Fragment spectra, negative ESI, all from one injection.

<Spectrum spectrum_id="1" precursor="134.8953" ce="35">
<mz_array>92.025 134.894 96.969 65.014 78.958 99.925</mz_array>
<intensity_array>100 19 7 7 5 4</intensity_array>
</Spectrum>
Reads as inorganic or metal-containing ion. A better scan would help confirm this. Estimated probability 0.61. The spectrum may be mixed. Elutes at 1.5 min.

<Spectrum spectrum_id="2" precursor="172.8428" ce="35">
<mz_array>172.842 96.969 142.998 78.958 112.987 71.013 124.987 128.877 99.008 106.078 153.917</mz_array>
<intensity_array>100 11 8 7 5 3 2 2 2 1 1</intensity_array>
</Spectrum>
Reads as inorganic or metal-containing ion. A better scan would help confirm this. Estimated probability 0.78. Elutes at 1.0 min.

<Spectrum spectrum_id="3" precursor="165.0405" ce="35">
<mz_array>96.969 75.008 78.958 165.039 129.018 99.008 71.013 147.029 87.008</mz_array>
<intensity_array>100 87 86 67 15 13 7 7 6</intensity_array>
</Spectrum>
The ion is C5H9O6-. This ion alone may not settle the call. Some main peaks are unassigned, so the spectrum may be mixed. Elutes at 0.8 min.

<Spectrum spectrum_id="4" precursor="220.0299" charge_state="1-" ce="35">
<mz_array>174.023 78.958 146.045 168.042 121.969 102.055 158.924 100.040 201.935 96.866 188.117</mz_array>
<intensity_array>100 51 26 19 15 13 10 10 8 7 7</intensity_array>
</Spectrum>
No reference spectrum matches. No confident formula. Losses from the precursor: CH2O2 to 174.023. The spectrum may be mixed. Elutes at 0.8 min.

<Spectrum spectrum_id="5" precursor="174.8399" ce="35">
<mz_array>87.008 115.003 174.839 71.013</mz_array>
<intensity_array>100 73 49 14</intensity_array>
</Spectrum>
Reads as inorganic or metal-containing ion. A better scan would help confirm this. Estimated probability 0.78. The spectrum may be mixed. Elutes at 1.0 min.

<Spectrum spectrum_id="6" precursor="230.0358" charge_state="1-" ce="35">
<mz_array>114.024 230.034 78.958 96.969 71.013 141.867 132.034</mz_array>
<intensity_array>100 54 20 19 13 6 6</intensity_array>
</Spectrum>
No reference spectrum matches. Candidate ion formulas, none certain: C5H14NO5P2-, score 0.40; C6H14ClNO4P-, score 0.20. Elutes at 1.3 min.

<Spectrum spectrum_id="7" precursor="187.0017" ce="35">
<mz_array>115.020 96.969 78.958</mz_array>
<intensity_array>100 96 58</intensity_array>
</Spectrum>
Ion C3H8O7P-, likely [M-H]- of C3H9O7P; structure open. Estimated probability 0.95. The spectrum may be mixed. Elutes at 1.3 min.
Assigned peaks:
78.958 = O3P-
96.969 = H2O4P- loss of C3H6O3
Candidates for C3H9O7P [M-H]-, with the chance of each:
[(2R)-2,3,3-trihydroxypropyl] dihydrogen phosphate, O=P(O)(O)OCC(O)C(O)O, p=0.32
1,2,3-trihydroxypropyl dihydrogen phosphate, O=P(O)(O)OC(O)C(O)CO, p=0.11
2,2,3-trihydroxypropyl dihydrogen phosphate, O=P(O)(O)OCC(O)(O)CO, p=0.06
CC(O)C(O)(O)OP(=O)(O)O (in silico), p=0.03
other, p=0.48

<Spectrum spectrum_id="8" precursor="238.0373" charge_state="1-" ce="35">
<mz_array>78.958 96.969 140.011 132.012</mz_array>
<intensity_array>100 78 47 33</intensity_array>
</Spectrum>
Reads as inorganic or metal-containing ion. Estimated probability 0.80. Elutes at 0.8 min.

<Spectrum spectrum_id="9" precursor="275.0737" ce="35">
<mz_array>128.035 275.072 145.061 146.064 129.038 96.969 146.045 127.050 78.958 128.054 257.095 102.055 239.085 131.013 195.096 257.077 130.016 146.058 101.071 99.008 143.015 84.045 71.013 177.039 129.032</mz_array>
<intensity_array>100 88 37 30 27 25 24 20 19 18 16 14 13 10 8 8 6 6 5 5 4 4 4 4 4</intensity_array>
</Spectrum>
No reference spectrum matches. No confident formula. Elutes at 0.8 min.

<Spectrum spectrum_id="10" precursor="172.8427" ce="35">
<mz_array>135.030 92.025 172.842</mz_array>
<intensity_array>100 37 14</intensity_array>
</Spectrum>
Reads as inorganic or metal-containing ion. A better scan would help confirm this. Estimated probability 0.78. The spectrum may be mixed. Elutes at 1.5 min.

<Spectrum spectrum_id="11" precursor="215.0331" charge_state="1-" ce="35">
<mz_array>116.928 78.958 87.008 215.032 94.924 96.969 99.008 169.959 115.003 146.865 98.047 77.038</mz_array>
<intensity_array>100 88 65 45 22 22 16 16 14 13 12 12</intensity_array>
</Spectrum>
The ion is C5H12O7P-. Class: Organic phosphoric acids and derivatives. Estimated probability 0.98. Elutes at 0.9 min.
Assigned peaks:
78.958 = O3P-
87.008 = C3H3O3-
96.969 = H2O4P-
99.008 = C4H3O3-
115.003 = C4H3O4-
215.032 = precursor

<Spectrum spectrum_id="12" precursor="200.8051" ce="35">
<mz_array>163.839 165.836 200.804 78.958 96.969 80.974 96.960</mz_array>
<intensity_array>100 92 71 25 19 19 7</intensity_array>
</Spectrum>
Reads as inorganic or metal-containing ion. Estimated probability 0.80. Elutes at 1.5 min.

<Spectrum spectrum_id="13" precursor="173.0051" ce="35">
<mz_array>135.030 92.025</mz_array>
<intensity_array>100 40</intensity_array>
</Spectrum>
Ion C5H4ClN4O-, likely [M-H]- of C5H5ClN4O; structure open. The selected precursor is its M+2 isotope peak. Estimated probability 0.80. Elutes at 1.5 min.

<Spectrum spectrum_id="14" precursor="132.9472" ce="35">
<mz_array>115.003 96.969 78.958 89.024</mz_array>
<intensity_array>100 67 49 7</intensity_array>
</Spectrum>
Reads as inorganic or metal-containing ion. Estimated probability 0.80. The spectrum may be mixed. Elutes at 1.1 min.

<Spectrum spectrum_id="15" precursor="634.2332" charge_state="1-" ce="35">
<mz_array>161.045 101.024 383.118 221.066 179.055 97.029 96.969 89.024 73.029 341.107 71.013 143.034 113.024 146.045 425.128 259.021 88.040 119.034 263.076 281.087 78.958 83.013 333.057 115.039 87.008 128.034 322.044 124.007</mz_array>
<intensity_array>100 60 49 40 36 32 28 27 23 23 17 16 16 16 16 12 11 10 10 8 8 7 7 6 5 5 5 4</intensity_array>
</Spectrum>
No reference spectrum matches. Candidate ion formulas, none certain: C20H45NO19P-, score 0.32. Elutes at 0.8 min.

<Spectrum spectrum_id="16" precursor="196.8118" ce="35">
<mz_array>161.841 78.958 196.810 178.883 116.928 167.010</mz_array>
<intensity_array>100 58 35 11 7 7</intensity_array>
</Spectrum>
Reads as inorganic or metal-containing ion. Estimated probability 0.80. The spectrum may be mixed. Elutes at 1.4 min.

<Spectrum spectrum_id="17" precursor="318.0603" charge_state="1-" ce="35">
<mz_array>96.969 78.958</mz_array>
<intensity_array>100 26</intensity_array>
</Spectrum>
Ion C8H17NO10P-, likely [M-H]- of C8H18NO10P; structure open. Estimated probability 0.81. Elutes at 0.9 min.
Assigned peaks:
78.958 = O3P-
96.969 = H2O4P-
Candidates, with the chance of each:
Glucosamine 6-phosphate, NC1C(O)OC(COP(=O)(O)O)C(O)C1O as [M+CH3COO]-, p=0.10
N-Gluconyl ethanolamine phosphate, O=C(NCCOP(=O)(O)O)C(O)C(O)C(O)C(O)CO as [M-H]-, p=0.04
other, p=0.86

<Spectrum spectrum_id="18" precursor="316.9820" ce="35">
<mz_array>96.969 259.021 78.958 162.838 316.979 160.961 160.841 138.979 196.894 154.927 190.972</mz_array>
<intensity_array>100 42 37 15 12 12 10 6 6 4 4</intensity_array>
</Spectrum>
Reads as inorganic or metal-containing ion. Estimated probability 0.80. Elutes at 1.5 min.

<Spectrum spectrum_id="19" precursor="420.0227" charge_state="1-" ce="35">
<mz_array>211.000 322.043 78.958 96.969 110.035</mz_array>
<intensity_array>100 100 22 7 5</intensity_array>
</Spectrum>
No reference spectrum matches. Candidate ion formulas, none certain: C9H16N3O12P2-, score 0.82. If right, neutral C9H17N3O12P2, [M-H]-. Under C9H16N3O12P2-: assigned ions: 322.043 C9H13N3O8P-, 211.000 C5H8O7P-, 110.035 C4H4N3O-, 96.969 H2O4P-, 78.958 O3P-. Losses from the precursor: H3PO4 to 322.043. Elutes at 1.2 min.

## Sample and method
Species: Homo sapiens
Mass spectrometer: Thermo Fusion Tribrid Orbitrap
Study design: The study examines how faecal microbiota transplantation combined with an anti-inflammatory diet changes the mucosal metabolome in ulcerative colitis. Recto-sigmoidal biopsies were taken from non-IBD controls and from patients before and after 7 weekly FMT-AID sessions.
This injection: material: colon biopsy; treatment: none (non-IBD control); clinical group: non-IBD control; factor: Control; sample source: Biopsy
Project: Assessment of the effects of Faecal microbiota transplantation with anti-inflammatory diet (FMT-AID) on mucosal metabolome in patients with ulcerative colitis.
